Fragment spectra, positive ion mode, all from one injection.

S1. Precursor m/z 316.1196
99.003 (172)
105.093 (233)
119.047 (331)
121.067 (343)
126.006 (221)
135.125 (227)
140.957 (319)
141.051 (104)
143.039 (184)
156.031 (153) "C6H7ClN3+"
162.090 (184) "C10H12NO+"
196.092 (325)
207.070 (325) "C11H12ClN2+"
228.054 (208) "C14H11ClN+ loss of C3H8N2O"
228.159 (221)
236.104 (300) "C16H14NO+ loss of CH5ClN2"
241.085 (141)
243.057 (233) "C15H12ClO+ loss of C2H7N3"
246.817 (172)
256.740 (147)
260.055 (999) "C13H11ClN3O+ loss of C4H8"
299.063 (221)
Best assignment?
Tentatively Bumetrizole, Cc1cc(-n2nc3ccc(Cl)cc3n2)c(O)c(C(C)(C)C)c1 (C17H18ClN3O, [M+H]+). This scan alone may not settle the call. (p = 0.69). RT = 2.1 min.
Ranked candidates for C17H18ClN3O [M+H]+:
  Bumetrizole, Cc1cc(-n2nc3ccc(Cl)cc3n2)c(O)c(C(C)(C)C)c1 0.69
  not listed 0.31

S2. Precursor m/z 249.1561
78.012 (146)
94.108 (92)
97.028 (112) "C5H5O2+"
125.005 (77)
135.025 (101)
136.071 (999) "C6H11NNaO+"
136.968 (43)
137.094 (130) "C7H14NaO+"
138.969 (79)
140.065 (108)
148.930 (97)
154.079 (112)
167.051 (119)
188.052 (92)
198.923 (130)
206.935 (99)
230.099 (97)
Annotation?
Ion formula C12H22N2NaO2+; adduct and structure open. This scan alone may not settle the call. (p = 0.93). RT = 2.7 min

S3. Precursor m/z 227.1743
44.972 (48)
57.888 (53)
59.992 (68)
89.931 (45)
89.993 (58)
96.080 (139) "C6H10N+"
97.040 (57) "C4H5N2O+"
97.067 (67)
100.953 (58)
104.958 (59)
105.966 (58)
114.091 (999) "C6H12NO+"
115.095 (318)
125.036 (63)
127.890 (50)
138.969 (48)
151.073 (54)
152.080 (53)
184.964 (45)
185.926 (48)
191.914 (51)
194.929 (50)
Which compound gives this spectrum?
Ion formula C12H23N2O2+; adduct and structure open. This scan alone may not settle the call. (p = 0.94). RT = 2.7 min

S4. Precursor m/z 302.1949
56.907 (81)
78.916 (151)
85.944 (113)
92.101 (81)
100.002 (156) "C3H2NO3+"
102.091 (999) "C5H12NO+"
103.090 (148)
106.132 (92)
108.095 (32)
123.035 (100)
123.117 (113) "C9H15+"
128.104 (27)
131.054 (105)
149.909 (100)
165.066 (129)
170.929 (129)
182.912 (116)
201.042 (121)
299.115 (140)
302.196 (83) "precursor"
What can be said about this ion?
Ion C15H28NO5+, likely [M+H]+ of C15H27NO5; structure open. This scan alone may not settle the call. (p = 0.87). RT = 2.8 min.
Ranked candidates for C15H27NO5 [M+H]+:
  CC1(C)CC(OC(=O)CCC(=O)O)CC(C)(C)N1CCO 0.39
  CCON1C(C)(C)CC(OC(=O)CCC(=O)O)CC1(C)C 0.08
  CC(O)N1C(C)(C)CC(OC(=O)CCC(=O)O)CC1(C)C 0.04
  not listed 0.49

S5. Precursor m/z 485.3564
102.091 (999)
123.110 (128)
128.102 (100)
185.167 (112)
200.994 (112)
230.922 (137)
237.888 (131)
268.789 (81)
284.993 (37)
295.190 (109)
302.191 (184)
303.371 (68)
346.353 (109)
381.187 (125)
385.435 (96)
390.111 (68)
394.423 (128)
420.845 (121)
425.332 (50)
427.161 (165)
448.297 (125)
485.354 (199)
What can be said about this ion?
Ion formula probably C26H49N2O6+. This scan alone may not settle the call. Some main peaks are unassigned, so the spectrum may be mixed. RT = 2.9 min

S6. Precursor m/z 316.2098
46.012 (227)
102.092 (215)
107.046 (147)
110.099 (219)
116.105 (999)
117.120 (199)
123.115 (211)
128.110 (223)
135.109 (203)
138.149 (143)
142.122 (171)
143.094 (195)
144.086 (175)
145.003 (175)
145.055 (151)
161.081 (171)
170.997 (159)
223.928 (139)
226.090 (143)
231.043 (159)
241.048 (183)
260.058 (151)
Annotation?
Ion formula probably C16H30NO5+. This scan alone may not settle the call. Some main peaks are unassigned, so the spectrum may be mixed. RT = 3.0 min

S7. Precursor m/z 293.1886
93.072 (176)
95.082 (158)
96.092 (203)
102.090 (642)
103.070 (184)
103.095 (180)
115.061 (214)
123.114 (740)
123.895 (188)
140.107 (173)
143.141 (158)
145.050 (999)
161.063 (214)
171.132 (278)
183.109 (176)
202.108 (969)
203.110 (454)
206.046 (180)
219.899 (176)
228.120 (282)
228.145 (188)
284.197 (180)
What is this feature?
Ion formula probably C16H25N2O3+. This scan alone may not settle the call. Some main peaks are unassigned, so the spectrum may be mixed. RT = 3.0 min

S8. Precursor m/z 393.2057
92.053 (384)
107.044 (278) "C2H7N2O3+"
116.109 (467)
134.072 (355)
136.075 (266) "C8H10NO+"
137.855 (307)
167.167 (301)
190.124 (296) "C12H16NO+"
191.118 (331) "C11H15N2O+"
202.106 (301) "C9H16NO4+"
205.132 (485) "C12H17N2O+"
222.090 (319)
235.148 (319) "C18H19+"
244.154 (319) "C12H22NO4+"
250.004 (290)
265.108 (272) "C14H17O5+"
271.123 (662)
272.118 (703)
299.113 (821)
300.122 (999) "C17H18NO4+ loss of C3H11NO2"
301.129 (633)
309.163 (307)
Annotation?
Ion formula probably C20H29N2O6+. The call may need more than this one scan. (p = 0.57). RT = 3.1 min

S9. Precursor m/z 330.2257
115.040 (45) "C5H7O3+"
116.107 (293) "C6H14NO+"
119.048 (53) "C8H7O+"
123.114 (65)
134.058 (38)
135.066 (39)
136.071 (31)
142.122 (45) "C8H16NO+"
151.072 (112)
158.924 (34)
163.062 (446)
164.063 (48)
164.958 (35)
178.086 (999) "C10H12NO2+"
179.088 (109)
191.087 (30)
202.096 (31)
279.112 (37)
281.104 (32)
312.128 (35)
313.126 (39)
328.155 (37)
Annotation?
Ion C17H32NO5+, likely [M+H]+ of C17H31NO5; structure open. This scan alone may not settle the call. (p = 0.73). RT = 3.2 min

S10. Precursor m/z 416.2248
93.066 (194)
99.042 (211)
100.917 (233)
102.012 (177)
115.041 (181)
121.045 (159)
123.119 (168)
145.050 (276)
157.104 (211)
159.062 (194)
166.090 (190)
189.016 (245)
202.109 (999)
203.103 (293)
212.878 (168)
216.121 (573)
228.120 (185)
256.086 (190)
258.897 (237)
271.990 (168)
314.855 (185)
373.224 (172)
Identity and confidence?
Ion formula probably C20H34NO8+. This scan alone may not settle the call. Some main peaks are unassigned, so the spectrum may be mixed. RT = 3.2 min

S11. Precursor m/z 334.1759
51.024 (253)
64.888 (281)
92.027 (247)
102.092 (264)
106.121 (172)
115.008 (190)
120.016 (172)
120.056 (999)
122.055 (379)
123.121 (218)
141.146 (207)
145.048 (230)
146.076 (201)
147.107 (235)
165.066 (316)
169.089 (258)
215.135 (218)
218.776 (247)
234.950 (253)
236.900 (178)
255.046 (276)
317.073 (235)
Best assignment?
Ion formula C20H25NNaO2+; adduct and structure open. This ion alone may not settle the call. Some main peaks are unassigned, so the spectrum may be mixed. RT = 3.2 min

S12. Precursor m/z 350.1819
61.926 (43)
66.943 (46)
70.962 (51)
88.988 (62)
93.056 (44)
94.054 (40)
103.053 (152) "C8H7+"
104.044 (47)
118.067 (77)
119.075 (108)
119.911 (44)
120.080 (999) "C8H10N+ (*CCc1ccc(N)cc1)"
120.106 (72)
121.083 (86)
200.143 (41) "C14H18N+"
203.096 (52) "C12H12FN2+"
216.134 (41)
229.062 (47)
239.083 (125)
242.905 (47)
261.134 (49)
347.153 (41)
What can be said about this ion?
[M+H]+ of C19H22F3N3, probably Nc1ccc(CCN2CCN(c3cccc(C(F)(F)F)c3)CC2)cc1. Class: Diazinanes. (p = 0.81). RT = 3.4 min.
Ranked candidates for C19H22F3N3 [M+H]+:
  Nc1ccc(CCN2CCN(c3cccc(C(F)(F)F)c3)CC2)cc1 0.81
  Nc1ccc(CCN2CCN(c3ccc(C(F)(F)F)cc3)CC2)cc1 0.05
  not listed 0.14

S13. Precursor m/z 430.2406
99.046 (192)
102.080 (73)
102.091 (73) "C5H12NO+"
107.085 (70) "C8H11+"
115.039 (83) "C5H7O3+"
115.078 (88)
123.119 (71)
126.053 (68) "C6H8NO2+"
134.937 (78)
140.905 (70)
157.876 (73)
158.083 (71)
159.064 (488) "C7H11O4+"
160.070 (80)
216.026 (71)
216.121 (999) "C10H18NO4+"
217.123 (192)
295.922 (70)
298.198 (70) "C16H28NO4+"
316.230 (73)
318.901 (83)
346.149 (67) "C15H24NO8+ loss of C6H12"
Best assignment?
Tentatively COC(=O)CCC(=O)OCCN1C(C)(C)CC(OC(=O)CCC(=O)OC)CC1(C)C (C21H35NO8, [M+H]+). This scan alone may not settle the call. (p = 0.66). RT = 3.4 min.
Ranked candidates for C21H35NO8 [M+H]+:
  COC(=O)CCC(=O)OCCN1C(C)(C)CC(OC(=O)CCC(=O)OC)CC1(C)C 0.66
  not listed 0.34

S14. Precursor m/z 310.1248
96.081 (999) "C6H10N+"
97.014 (298)
141.071 (257)
155.091 (295)
165.067 (417)
178.077 (417)
179.080 (250)
185.042 (870) "C12H9S+"
198.045 (372)
203.080 (268)
204.087 (281)
205.098 (481)
206.101 (271) "C12H16NS+"
210.049 (539)
213.036 (552) "C13H9OS+ loss of C6H11N"
223.051 (420)
225.037 (254) "C14H9OS+ loss of C5H11N"
234.049 (518)
235.050 (281)
250.047 (460)
294.120 (257)
310.123 (860) "precursor"
Best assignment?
Tentatively Ketotifen, CN1CCC(=C2c3ccccc3CC(=O)c3sccc32)CC1 (C19H19NOS, [M+H]+). (p = 0.57). RT = 3.7 min.
Ranked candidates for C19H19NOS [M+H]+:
  Ketotifen, CN1CCC(=C2c3ccccc3CC(=O)c3sccc32)CC1 0.57
  CN1CCC(c2c3ccccc3cc(=O)c3sccc23)CC1 0.31
  not listed 0.12

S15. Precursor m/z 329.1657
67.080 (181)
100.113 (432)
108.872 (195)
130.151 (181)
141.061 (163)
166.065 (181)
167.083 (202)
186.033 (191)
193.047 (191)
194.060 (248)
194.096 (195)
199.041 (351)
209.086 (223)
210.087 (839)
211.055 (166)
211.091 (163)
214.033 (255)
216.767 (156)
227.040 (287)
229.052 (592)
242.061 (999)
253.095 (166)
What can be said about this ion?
Tentatively Levomepromazine, COc1ccc2c(c1)N(CC(C)CN(C)C)c1ccccc1S2 (C19H24N2OS, [M+H]+). Some main peaks are unassigned, so the spectrum may be mixed. RT = 4.3 min

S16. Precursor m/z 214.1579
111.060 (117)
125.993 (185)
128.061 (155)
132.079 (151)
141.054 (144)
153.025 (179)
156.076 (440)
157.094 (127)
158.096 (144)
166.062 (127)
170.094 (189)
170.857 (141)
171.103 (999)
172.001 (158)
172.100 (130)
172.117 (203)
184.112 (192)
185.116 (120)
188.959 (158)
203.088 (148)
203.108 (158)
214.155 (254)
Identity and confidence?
Ion formula probably C15H20N+. This scan alone may not settle the call. Some main peaks are unassigned, so the spectrum may be mixed. RT = 4.5 min

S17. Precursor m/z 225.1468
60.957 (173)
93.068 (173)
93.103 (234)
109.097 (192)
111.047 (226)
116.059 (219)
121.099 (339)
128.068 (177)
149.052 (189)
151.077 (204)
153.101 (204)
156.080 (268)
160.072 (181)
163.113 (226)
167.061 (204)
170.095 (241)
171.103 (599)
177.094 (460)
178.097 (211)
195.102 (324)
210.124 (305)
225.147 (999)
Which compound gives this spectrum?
Ion formula probably C13H21O3+. This scan alone may not settle the call. Some main peaks are unassigned, so the spectrum may be mixed. RT = 4.7 min

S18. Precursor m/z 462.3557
102.095 (134)
163.111 (124) "C11H15O+"
166.157 (113) "C11H20N+"
175.066 (167)
184.166 (108)
195.132 (121)
203.146 (165)
210.114 (147) "C11H16NO3+"
219.173 (999) "C15H23O+"
220.178 (211)
222.014 (126)
231.197 (111)
234.127 (131) "C17H16N+"
248.917 (121)
259.169 (162) "C17H23O2+"
267.182 (160)
274.240 (121) "C15H32NO3+"
303.052 (136)
322.252 (134)
362.267 (255) "C22H36NO3+"
363.275 (118)
462.354 (373) "precursor"
Identity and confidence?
Ion formula probably C28H48NO4+. This scan alone may not settle the call. (p = 0.71). RT = 4.8 min

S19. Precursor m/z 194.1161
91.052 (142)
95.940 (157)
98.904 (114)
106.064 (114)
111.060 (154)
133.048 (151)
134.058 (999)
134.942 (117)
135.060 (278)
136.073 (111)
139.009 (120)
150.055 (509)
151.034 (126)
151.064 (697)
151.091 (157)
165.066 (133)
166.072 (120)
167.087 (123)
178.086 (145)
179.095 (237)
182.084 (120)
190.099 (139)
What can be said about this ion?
Ion C11H16NO2+, likely [M+H]+ of C11H15NO2; structure open. Some main peaks are unassigned, so the spectrum may be mixed. RT = 5.1 min

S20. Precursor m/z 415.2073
91.054 (65) "C7H7+"
103.055 (96) "C8H7+"
103.896 (74)
104.061 (80)
105.074 (103)
107.086 (146) "C8H11+"
115.062 (74)
117.073 (69)
119.085 (999) "C9H11+"
120.086 (141)
131.084 (72)
133.067 (101)
151.069 (92)
177.160 (74)
180.792 (72)
197.075 (67)
220.924 (78)
221.896 (76)
253.963 (94)
264.127 (76)
312.096 (81)
374.849 (78)
Identity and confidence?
Ion formula probably C22H32NaO6+. (p = 0.84). RT = 5.2 min

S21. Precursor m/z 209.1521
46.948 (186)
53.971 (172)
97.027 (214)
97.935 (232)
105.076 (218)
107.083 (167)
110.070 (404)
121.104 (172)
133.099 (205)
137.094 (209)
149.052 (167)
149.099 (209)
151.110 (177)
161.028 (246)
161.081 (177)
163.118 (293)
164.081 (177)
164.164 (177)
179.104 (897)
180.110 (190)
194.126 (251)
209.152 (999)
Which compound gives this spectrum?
Ion formula probably C13H21O2+. This scan alone may not settle the call. Some main peaks are unassigned, so the spectrum may be mixed. RT = 5.4 min

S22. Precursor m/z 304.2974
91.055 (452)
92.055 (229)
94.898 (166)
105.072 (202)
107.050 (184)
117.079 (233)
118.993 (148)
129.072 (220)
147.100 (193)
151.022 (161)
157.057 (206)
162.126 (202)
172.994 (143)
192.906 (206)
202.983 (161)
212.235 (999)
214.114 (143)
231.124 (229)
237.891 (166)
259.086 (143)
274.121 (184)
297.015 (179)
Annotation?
Tentatively Benzododecinium, CCCCCCCCCCCC[N+](C)(C)Cc1ccccc1 or a related isomer (C21H38N, [M]+). Some main peaks are unassigned, so the spectrum may be mixed. RT = 5.5 min

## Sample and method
Acquired on: maXis
Study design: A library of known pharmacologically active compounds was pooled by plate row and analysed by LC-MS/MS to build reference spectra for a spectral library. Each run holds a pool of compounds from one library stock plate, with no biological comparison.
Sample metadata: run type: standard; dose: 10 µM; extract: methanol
Study: NIH Pharmacologically Active Library
